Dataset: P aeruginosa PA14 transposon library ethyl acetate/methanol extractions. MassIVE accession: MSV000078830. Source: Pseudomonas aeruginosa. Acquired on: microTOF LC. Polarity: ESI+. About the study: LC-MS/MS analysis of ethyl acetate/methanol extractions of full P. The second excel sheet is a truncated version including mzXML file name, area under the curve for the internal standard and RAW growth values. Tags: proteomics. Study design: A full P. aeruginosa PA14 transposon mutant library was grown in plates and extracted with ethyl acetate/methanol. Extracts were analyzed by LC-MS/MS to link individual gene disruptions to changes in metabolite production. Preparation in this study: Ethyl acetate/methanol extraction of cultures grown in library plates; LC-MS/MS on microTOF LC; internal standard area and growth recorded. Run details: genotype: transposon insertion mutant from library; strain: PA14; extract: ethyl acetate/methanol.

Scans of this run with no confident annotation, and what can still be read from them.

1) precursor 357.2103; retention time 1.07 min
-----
130.0444 <11>
147.0754 <64> "C5H11N2O3+"
148.0579 <8>
183.1466 <12>
204.0919 <8>
227.1046 <20>
244.1293 <100> "C10H18N3O4+"
245.1232 <14> "C9H17N4O4+"
319.0845 <7>
348.1966 <7>
-----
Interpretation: Tentative composition C16H29N4O5+. (p = 0.56).
Candidates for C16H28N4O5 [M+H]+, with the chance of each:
  0.32 Ile-Pro-Gln, CCC(C)C(N)C(=O)N1CCCC1C(=O)NC(CCC(N)=O)C(=O)O
  0.05 Leu-Pro-Gln, CC(C)CC(N)C(=O)N1CCCC1C(=O)NC(CCC(N)=O)C(=O)O
  0.63 other

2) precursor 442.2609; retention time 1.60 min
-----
70.0610 <9>
86.0957 <10> "C5H12N+"
147.0755 <8> "C5H11N2O3+"
185.1606 <10>
213.0862 <7> "C9H13N2O4+"
230.1128 <100> "C9H16N3O4+"
231.1186 <13>
244.1300 <9> "C10H18N3O4+"
329.1710 <8> "C15H25N2O6+"
365.1445 <5>
-----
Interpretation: Likely formula C20H35N5O6 ([M+H]+, ion C20H36N5O6+). (p = 0.77).
Candidates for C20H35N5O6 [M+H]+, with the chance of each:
  0.10 CCC(C)C(N)C(=O)NC(C(=O)N1CCCC1C(=O)NC(CC(N)=O)C(=O)O)C(C)C (in silico)
  0.05 CC(C)CC(N)C(=O)NC(C(=O)N1CCCC1C(=O)NC(CC(N)=O)C(=O)O)C(C)C (in silico)
  0.85 other

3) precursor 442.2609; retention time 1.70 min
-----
70.0638 <7> "C4H8N+"
86.0968 <4> "C5H12N+"
133.0556 <6>
147.0750 <4>
183.1482 <3>
185.1643 <11> "C10H21N2O+"
213.0850 <17>
230.1127 <100> "C9H16N3O4+"
231.1167 <6>
244.1273 <12>
-----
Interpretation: Likely formula C20H35N5O6 ([M+H]+, ion C20H36N5O6+). (p = 0.79).
Candidates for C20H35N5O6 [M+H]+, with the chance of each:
  0.10 CCC(C)C(N)C(=O)NC(C(=O)N1CCCC1C(=O)NC(CC(N)=O)C(=O)O)C(C)C (in silico)
  0.05 CC(C)CC(N)C(=O)NC(C(=O)N1CCCC1C(=O)NC(CC(N)=O)C(=O)O)C(C)C (in silico)
  0.85 other

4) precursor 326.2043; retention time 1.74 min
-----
70.0635 <10> "C4H8N+"
86.0926 <6>
116.0710 <6> "C5H10NO2+"
183.1586 <8>
197.1316 <6> "C15H17+"
213.1219 <100> "C10H17N2O3+"
214.1294 <11>
215.1352 <11>
220.0835 <6>
267.0573 <6>
-----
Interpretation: Tentative composition C16H28N3O4+. (p = 0.57).
Candidates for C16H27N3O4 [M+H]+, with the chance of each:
  0.37 Ile-Pro-Pro, CCC(C)C(N)C(=O)N1CCCC1C(=O)N1CCCC1C(=O)O
  0.14 Leu-Pro-Pro, CC(C)CC(N)C(=O)N1CCCC1C(=O)N1CCCC1C(=O)O
  0.49 other

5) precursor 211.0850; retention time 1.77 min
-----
142.0561 <6>
168.0662 <100>
169.0696 <9>
181.0770 <21> "C12H9N2+"
182.0843 <16>
183.0892 <44>
184.0912 <7>
196.0595 <72>
197.0707 <23> "C12H9N2O+"
211.0869 <100> "precursor"
-----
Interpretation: Likely Pyocyanin, C[n+]1c2ccccc2nc2c([O-])cccc21 (C13H10N2O, [M+H]+). Likely class: Diazanaphthalenes. (p = 0.89).
Candidates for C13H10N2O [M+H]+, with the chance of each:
  0.89 Pyocyanin, C[n+]1c2ccccc2nc2c([O-])cccc21
  0.11 other

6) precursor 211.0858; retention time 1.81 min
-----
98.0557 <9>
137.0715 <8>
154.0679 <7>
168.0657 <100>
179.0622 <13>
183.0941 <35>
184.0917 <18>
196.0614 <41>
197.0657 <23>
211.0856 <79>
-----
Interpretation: Likely Pyocyanin, C[n+]1c2ccccc2nc2c([O-])cccc21 (C13H10N2O, [M+H]+).

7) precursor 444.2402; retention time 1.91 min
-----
70.0634 <9>
86.0947 <8>
147.0764 <10>
173.1264 <14>
201.1222 <6>
215.1408 <8> "C15H19O+"
227.1050 <16> "C15H15O2+"
244.1293 <100>
245.1235 <10>
261.1313 <12> "C12H21O6+"
-----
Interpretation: Tentative composition C25H34NO6+. The call may need more than this one scan. (p = 0.68)

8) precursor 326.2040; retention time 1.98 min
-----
70.0627 <8>
86.0963 <8> "C5H12N+"
116.0678 <12>
146.0290 <5>
183.1469 <9>
190.0304 <5>
213.1245 <100> "C10H17N2O3+"
214.1284 <14>
215.1361 <6>
229.1524 <4>
-----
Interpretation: Tentatively Ile-Pro-Pro, CCC(C)C(N)C(=O)N1CCCC1C(=O)N1CCCC1C(=O)O or a related isomer (C16H27N3O4, [M+H]+). Likely class: Polypeptides. (p = 0.51).
Candidates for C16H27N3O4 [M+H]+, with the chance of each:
  0.37 Ile-Pro-Pro, CCC(C)C(N)C(=O)N1CCCC1C(=O)N1CCCC1C(=O)O
  0.30 Leu-Pro-Pro, CC(C)CC(N)C(=O)N1CCCC1C(=O)N1CCCC1C(=O)O
  0.33 other

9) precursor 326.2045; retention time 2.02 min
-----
70.0661 <12> "C4H8N+"
86.0941 <19>
116.0700 <19> "C5H10NO2+"
172.0347 <13> "C5H6N3O4+"
183.1508 <59> "C10H19N2O+"
190.0281 <34>
213.1247 <100> "C10H17N2O3+"
214.1302 <19>
215.1349 <18>
229.1547 <26>
-----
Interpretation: Tentative composition C11H28N5O6+. May be an in-source fragment. (p = 0.67)

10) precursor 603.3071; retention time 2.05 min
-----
136.0750 <7> "C8H10NO+"
147.0754 <12> "C5H11N2O3+"
169.1322 <10>
197.1275 <13> "C10H17N2O2+"
227.1033 <5>
233.1257 <8>
244.1299 <100> "C10H18N3O4+"
245.1322 <7>
261.1251 <7>
407.1920 <7>
-----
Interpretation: Likely CC(C)C(N)C(=O)N1CCCC1C(=O)NC(Cc1ccc(O)cc1)C(=O)N1CCCC1C(=O)NC(CCC(N)=O)C(=O)O or a close isomer (C29H42N6O8, [M+H]+). Likely class: Polypeptides. (p = 0.78).
Candidates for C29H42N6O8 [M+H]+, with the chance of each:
  0.78 CC(C)C(N)C(=O)N1CCCC1C(=O)NC(Cc1ccc(O)cc1)C(=O)N1CCCC1C(=O)NC(CCC(N)=O)C(=O)O
  0.22 other

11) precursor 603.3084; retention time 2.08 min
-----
147.0746 <14>
169.1318 <8>
197.1276 <14> "C10H17N2O2+"
233.1278 <6> "C13H17N2O2+"
244.1304 <100>
245.1309 <10>
261.1237 <5> "C14H17N2O3+"
360.1919 <6>
407.1928 <7>
603.3153 <6> "precursor"
-----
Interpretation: Likely CC(C)C(N)C(=O)N1CCCC1C(=O)NC(Cc1ccc(O)cc1)C(=O)N1CCCC1C(=O)NC(CCC(N)=O)C(=O)O or a close isomer (C29H42N6O8, [M+H]+). Likely class: Polypeptides. (p = 0.80).
Candidates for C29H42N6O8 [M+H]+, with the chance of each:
  0.80 CC(C)C(N)C(=O)N1CCCC1C(=O)NC(Cc1ccc(O)cc1)C(=O)N1CCCC1C(=O)NC(CCC(N)=O)C(=O)O
  0.20 other

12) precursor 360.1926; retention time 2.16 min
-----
70.0654 <7> "C4H8N+"
171.0723 <8>
181.0944 <22>
183.1492 <7> "C10H19N2O+"
185.1136 <7>
201.1076 <9> "C9H17N2OS+"
229.1520 <100> "C11H21N2O3+"
230.1588 <10> "C12H24NOS+"
247.1281 <15> "C14H19N2S+"
342.1812 <7> "C16H28N3O3S+"
-----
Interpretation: Tentative composition C16H30N3O4S+. This scan alone may not settle the call. (p = 0.64).
Candidates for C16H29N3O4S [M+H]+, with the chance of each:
  0.21 Met-Pro-Ile, CCC(C)C(NC(=O)C1CCCN1C(=O)C(N)CCSC)C(=O)O
  0.04 Met-Pro-Leu, CSCCC(N)C(=O)N1CCCC1C(=O)NC(CC(C)C)C(=O)O
  0.75 other

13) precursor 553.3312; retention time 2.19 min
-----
147.0760 <12> "C5H11N2O3+"
183.1492 <11> "C10H19N2O+"
211.1448 <22> "C11H19N2O2+"
212.1453 <2>
227.1029 <3>
244.1310 <100>
245.1331 <9>
310.2144 <3>
343.1989 <2>
553.3362 <2> "precursor"
-----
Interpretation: Tentatively CC(C)CC(N)C(=O)N1CCCC1C(=O)NC(C(=O)N1CCCC1C(=O)NC(CCC(N)=O)C(=O)O)C(C)C or a related isomer (C26H44N6O7, [M+H]+). (p = 0.54).
Candidates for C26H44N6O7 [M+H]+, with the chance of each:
  0.54 CC(C)CC(N)C(=O)N1CCCC1C(=O)NC(C(=O)N1CCCC1C(=O)NC(CCC(N)=O)C(=O)O)C(C)C
  0.07 CCC(C)C(N)C(=O)N1CCCC1C(=O)NC(C(=O)N1CCCC1C(=O)NC(CCC(N)=O)C(=O)O)C(C)C (in silico)
  0.39 other

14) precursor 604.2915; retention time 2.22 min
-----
136.0742 <48>
169.1327 <54> "C9H17N2O+"
197.1292 <50> "C10H17N2O2+"
227.1028 <65> "C10H15N2O4+"
233.1279 <60> "C13H17N2O2+"
261.1243 <100>
326.1724 <79>
360.1934 <40>
441.2383 <29>
489.2332 <50> "C24H33N4O7+"
-----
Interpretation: Likely beta-casochemotide-1, CC(C)C(NC(=O)C1CCCN1C(=O)C(N)Cc1ccc(O)cc1)C(=O)NC(CCC(=O)O)C(=O)N1CCCC1C(=O)O or a close isomer (C29H41N5O9, [M+H]+). Likely class: Polypeptides. (p = 0.74).
Candidates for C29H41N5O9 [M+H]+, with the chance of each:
  0.74 beta-casochemotide-1, CC(C)C(NC(=O)C1CCCN1C(=O)C(N)Cc1ccc(O)cc1)C(=O)NC(CCC(=O)O)C(=O)N1CCCC1C(=O)O
  0.26 other

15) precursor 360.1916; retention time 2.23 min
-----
70.0633 <14> "C4H8N+"
104.0497 <10> "C7H6N+"
116.0673 <6>
120.0777 <5> "C3H10N3O2+"
181.0921 <6>
183.1462 <9>
217.1347 <9>
229.1545 <100> "C11H21N2O3+"
230.1611 <10>
263.1373 <11> "C14H19N2O3+"
-----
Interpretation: Likely formula C16H29N3O4S ([M+H]+, ion C16H30N3O4S+). (p = 0.88).
Candidates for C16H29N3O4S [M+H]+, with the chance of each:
  0.26 Met-Pro-Ile, CCC(C)C(NC(=O)C1CCCN1C(=O)C(N)CCSC)C(=O)O
  0.21 Met-Pro-Leu, CSCCC(N)C(=O)N1CCCC1C(=O)NC(CC(C)C)C(=O)O
  0.53 other

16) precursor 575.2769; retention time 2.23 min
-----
120.0809 <17> "C8H10N+"
216.0982 <13> "C8H14N3O4+"
217.1317 <72>
218.1377 <15>
226.1176 <28> "C10H16N3O3+"
245.1269 <37>
331.1610 <60>
332.1635 <7>
428.2150 <100>
429.2155 <13>
-----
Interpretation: Likely NC(=O)CCC(NC(=O)C1CCCN1C(=O)C1CCCN1C(=O)C(N)Cc1ccccc1)C(=O)NC(CO)C(=O)O or a close isomer (C27H38N6O8, [M+H]+). Likely class: Polypeptides. (p = 0.74).
Candidates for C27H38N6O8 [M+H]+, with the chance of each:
  0.74 NC(=O)CCC(NC(=O)C1CCCN1C(=O)C1CCCN1C(=O)C(N)Cc1ccccc1)C(=O)NC(CO)C(=O)O
  0.26 other

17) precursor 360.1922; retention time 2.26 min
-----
70.0640 <10> "C4H8N+"
104.0508 <7> "C7H6N+"
153.1013 <2>
181.0962 <5> "C9H13N2O2+"
183.1487 <8> "C10H19N2O+"
201.1046 <2>
229.1547 <100> "C11H21N2O3+"
230.1568 <15>
231.1693 <2>
312.1935 <2>
-----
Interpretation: Likely formula C16H29N3O4S ([M+H]+, ion C16H30N3O4S+). (p = 0.91).
Candidates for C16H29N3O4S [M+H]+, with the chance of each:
  0.26 Met-Pro-Ile, CCC(C)C(NC(=O)C1CCCN1C(=O)C(N)CCSC)C(=O)O
  0.21 Met-Pro-Leu, CSCCC(N)C(=O)N1CCCC1C(=O)NC(CC(C)C)C(=O)O
  0.53 other

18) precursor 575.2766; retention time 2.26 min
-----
120.0801 <30> "C8H10N+"
216.1026 <18> "C13H14NO2+"
217.1308 <100>
218.1380 <17>
226.1184 <32> "C10H16N3O3+"
245.1282 <80> "C14H17N2O2+"
331.1591 <49>
332.1590 <14>
428.2131 <94>
429.2166 <22>
-----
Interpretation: Likely NC(=O)CCC(NC(=O)C1CCCN1C(=O)C1CCCN1C(=O)C(N)Cc1ccccc1)C(=O)NC(CO)C(=O)O or a close isomer (C27H38N6O8, [M+H]+). Likely class: Polypeptides. (p = 0.74).
Candidates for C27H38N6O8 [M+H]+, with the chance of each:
  0.74 NC(=O)CCC(NC(=O)C1CCCN1C(=O)C1CCCN1C(=O)C(N)Cc1ccccc1)C(=O)NC(CO)C(=O)O
  0.26 other

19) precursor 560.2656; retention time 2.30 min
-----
70.0620 <4>
120.0806 <7> "C8H10N+"
141.1010 <20>
169.0963 <32> "C8H13N2O2+"
217.1304 <6> "C8H17N4O3+"
245.1143 <100>
246.1171 <12>
298.1569 <6>
316.1651 <5>
392.1829 <6>
-----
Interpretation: Likely CC(N)C(=O)N1CCCC1C(=O)NC(Cc1ccccc1)C(=O)N1CCCC1C(=O)NC(CCC(=O)O)C(=O)O or a close isomer (C27H37N5O8, [M+H]+). Likely class: Polypeptides. (p = 0.78).
Candidates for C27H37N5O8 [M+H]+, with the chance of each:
  0.78 CC(N)C(=O)N1CCCC1C(=O)NC(Cc1ccccc1)C(=O)N1CCCC1C(=O)NC(CCC(=O)O)C(=O)O
  0.22 other

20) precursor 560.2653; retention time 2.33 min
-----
120.0807 <10> "C8H10N+"
141.1014 <13> "C7H13N2O+"
169.0969 <33> "C8H13N2O2+"
217.1339 <8> "C13H17N2O+"
245.1150 <100>
246.1213 <9>
298.1527 <5>
316.1660 <7>
317.1653 <3>
392.1811 <7>
-----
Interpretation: Likely CC(N)C(=O)N1CCCC1C(=O)NC(Cc1ccccc1)C(=O)N1CCCC1C(=O)NC(CCC(=O)O)C(=O)O or a close isomer (C27H37N5O8, [M+H]+). Likely class: Polypeptides. (p = 0.78).
Candidates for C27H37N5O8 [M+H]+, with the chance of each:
  0.78 CC(N)C(=O)N1CCCC1C(=O)NC(Cc1ccccc1)C(=O)N1CCCC1C(=O)NC(CCC(=O)O)C(=O)O
  0.22 other

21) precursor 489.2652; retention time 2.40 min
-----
70.0629 <13>
116.0687 <14>
136.0736 <30>
183.1472 <55> "C10H19N2O+"
211.1426 <68> "C11H19N2O2+"
233.1280 <100> "C13H17N2O2+"
234.1319 <13>
261.1228 <60> "C14H17N2O3+"
279.1333 <29> "C14H19N2O4+"
376.1878 <20>
-----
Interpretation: Tentatively CC(C)CC(N)C(=O)N1CCCC1C(=O)NC(Cc1ccc(O)cc1)C(=O)N1CCCC1C(=O)O or a related isomer (C25H36N4O6, [M+H]+). Likely class: Polypeptides. (p = 0.53).
Candidates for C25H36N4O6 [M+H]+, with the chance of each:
  0.38 CC(C)CC(N)C(=O)N1CCCC1C(=O)NC(Cc1ccc(O)cc1)C(=O)N1CCCC1C(=O)O
  0.06 CCC(C)C(N)C(=O)N1CCCC1C(=O)NC(Cc1ccc(O)cc1)C(=O)N1CCCC1C(=O)O (in silico)
  0.56 other

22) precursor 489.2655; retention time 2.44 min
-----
70.0650 <25> "C4H8N+"
136.0745 <43>
183.1490 <67> "C10H19N2O+"
211.1421 <60>
229.1473 <21> "C13H17N4+"
233.1296 <100>
245.1275 <39> "C14H17N2O2+"
261.1243 <96>
263.1366 <40>
279.1343 <26> "C14H19N2O4+"
-----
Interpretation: Tentatively CC(C)CC(N)C(=O)N1CCCC1C(=O)NC(Cc1ccc(O)cc1)C(=O)N1CCCC1C(=O)O or a related isomer (C25H36N4O6, [M+H]+). Likely class: Polypeptides. (p = 0.52).
Candidates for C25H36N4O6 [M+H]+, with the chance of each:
  0.38 CC(C)CC(N)C(=O)N1CCCC1C(=O)NC(Cc1ccc(O)cc1)C(=O)N1CCCC1C(=O)O
  0.06 CCC(C)C(N)C(=O)N1CCCC1C(=O)NC(Cc1ccc(O)cc1)C(=O)N1CCCC1C(=O)O (in silico)
  0.56 other

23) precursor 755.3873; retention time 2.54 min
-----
184.1070 <18> "C8H14N3O2+"
212.1038 <78> "C9H14N3O3+"
213.1044 <11>
229.1548 <100> "C11H21N2O3+"
230.1562 <11>
316.1555 <9>
343.2026 <9>
423.2222 <9>
440.2511 <68>
441.2555 <25>
-----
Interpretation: Likely formula C33H54N8O12 ([M+H]+, ion C33H55N8O12+). (p = 0.87)

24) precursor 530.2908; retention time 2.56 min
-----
120.0805 <10> "C8H10N+"
155.0804 <30> "C7H11N2O2+"
167.0857 <9> "C13H11+"
183.1476 <7>
217.1306 <13> "C8H17N4O3+"
229.1532 <100> "C11H21N2O3+"
230.1544 <21>
286.1776 <9>
302.1490 <7> "C11H20N5O5+"
383.2272 <21>
-----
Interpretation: Tentative composition C22H40N7O8+. The call may need more than this one scan. (p = 0.67)

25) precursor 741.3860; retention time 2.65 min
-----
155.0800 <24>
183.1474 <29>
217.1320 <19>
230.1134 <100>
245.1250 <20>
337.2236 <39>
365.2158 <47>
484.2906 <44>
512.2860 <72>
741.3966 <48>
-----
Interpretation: Tentatively CCC(C)C(NC(=O)C1CCCN1C(=O)CNC(=O)C1CCCN1C(=O)C(N)Cc1ccccc1)C(=O)N1CCCC1C(=O)NC(CC(N)=O)C(=O)O or a related isomer (C36H52N8O9, [M+H]+). (p = 0.54).
Candidates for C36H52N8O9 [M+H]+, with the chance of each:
  0.54 CCC(C)C(NC(=O)C1CCCN1C(=O)CNC(=O)C1CCCN1C(=O)C(N)Cc1ccccc1)C(=O)N1CCCC1C(=O)NC(CC(N)=O)C(=O)O
  0.03 CC(C)CC(NC(=O)C1CCCN1C(=O)CNC(=O)C1CCCN1C(=O)C(N)Cc1ccccc1)C(=O)N1CCCC1C(=O)NC(CC(N)=O)C(=O)O (in silico)
  0.43 other

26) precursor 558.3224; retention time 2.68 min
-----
70.0659 <4>
171.1467 <5>
195.1137 <7> "C10H15N2O2+"
199.1439 <5> "C10H19N2O2+"
217.1314 <5>
229.1512 <3>
263.1385 <98> "C14H19N2O3+"
264.1415 <21>
360.1918 <100>
361.1962 <21>
-----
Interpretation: Likely CC(C)C(N)C(=O)NC(C(=O)N1CCCC1C(=O)N1CCCC1C(=O)NC(Cc1ccccc1)C(=O)O)C(C)C or a close isomer (C29H43N5O6, [M+H]+). Likely class: Polypeptides. (p = 0.78).
Candidates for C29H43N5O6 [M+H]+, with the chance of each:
  0.78 CC(C)C(N)C(=O)NC(C(=O)N1CCCC1C(=O)N1CCCC1C(=O)NC(Cc1ccccc1)C(=O)O)C(C)C
  0.22 other

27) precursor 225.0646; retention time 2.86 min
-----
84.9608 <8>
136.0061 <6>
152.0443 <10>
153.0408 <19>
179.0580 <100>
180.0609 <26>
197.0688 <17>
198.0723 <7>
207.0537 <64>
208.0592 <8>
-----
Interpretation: [M+H]+ of C13H8N2O2: phenazine-1-carboxylic acid, O=C(O)c1cccc2nc3ccccc3nc12.

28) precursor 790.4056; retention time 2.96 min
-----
136.0759 <12> "C8H10NO+"
217.1346 <15> "C13H17N2O+"
229.1538 <61> "C11H21N2O3+"
233.1272 <16> "C13H17N2O2+"
261.1266 <16> "C19H17O+"
286.1775 <27>
383.2278 <100>
384.2278 <20>
408.1909 <10>
530.2990 <13>
-----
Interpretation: Likely CCC(C)C(NC(=O)C1CCCN1C(=O)CNC(=O)C1CCCN1C(=O)C(Cc1ccccc1)NC(=O)C1CCCN1C(=O)C(N)Cc1ccc(O)cc1)C(=O)O or a close isomer (C41H55N7O9, [M+H]+). (p = 0.72).
Candidates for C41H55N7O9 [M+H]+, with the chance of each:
  0.72 CCC(C)C(NC(=O)C1CCCN1C(=O)CNC(=O)C1CCCN1C(=O)C(Cc1ccccc1)NC(=O)C1CCCN1C(=O)C(N)Cc1ccc(O)cc1)C(=O)O
  0.28 other

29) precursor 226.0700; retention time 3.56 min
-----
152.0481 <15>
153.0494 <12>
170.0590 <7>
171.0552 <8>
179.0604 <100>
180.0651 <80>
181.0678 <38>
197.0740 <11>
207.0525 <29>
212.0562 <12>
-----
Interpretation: Ion formula C13H9N2O2+; adduct and structure open. The selected precursor is its M+1 isotope peak.

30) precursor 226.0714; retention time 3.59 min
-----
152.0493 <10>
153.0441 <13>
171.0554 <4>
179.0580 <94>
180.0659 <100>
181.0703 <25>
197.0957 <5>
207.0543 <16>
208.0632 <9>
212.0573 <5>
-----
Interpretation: Tentative composition C13H9N2O2+. The selected precursor is its M+1 isotope peak.

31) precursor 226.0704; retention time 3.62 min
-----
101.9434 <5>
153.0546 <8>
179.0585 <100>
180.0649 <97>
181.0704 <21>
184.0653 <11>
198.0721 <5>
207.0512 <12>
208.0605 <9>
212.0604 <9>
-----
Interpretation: Ion formula C13H9N2O2+; adduct and structure open. The selected precursor is its M+1 isotope peak.

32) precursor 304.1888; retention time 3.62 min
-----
146.0545 <15>
159.0627 <12>
172.0762 <15> "C11H10NO+"
175.0633 <14>
188.0708 <22> "C11H10NO2+"
236.8642 <12>
242.1227 <21>
286.1784 <100> "C18H24NO2+"
302.1772 <20>
304.1919 <18> "precursor"
-----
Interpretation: Tentative composition C18H26NO3+. This scan alone may not settle the call. (p = 0.80)

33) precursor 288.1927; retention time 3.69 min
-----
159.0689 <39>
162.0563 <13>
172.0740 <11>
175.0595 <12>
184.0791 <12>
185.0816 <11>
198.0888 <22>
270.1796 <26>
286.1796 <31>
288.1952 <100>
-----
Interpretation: Tentative composition C18H26NO2+.

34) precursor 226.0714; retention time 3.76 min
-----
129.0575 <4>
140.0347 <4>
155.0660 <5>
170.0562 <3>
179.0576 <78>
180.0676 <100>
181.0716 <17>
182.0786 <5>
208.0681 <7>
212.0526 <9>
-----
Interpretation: Likely phenazine-1-carboxylic acid, O=C(O)c1cccc2nc3ccccc3nc12 (C13H8N2O2, [M+H]+). The selected precursor is its M+1 isotope peak. (p = 0.77)
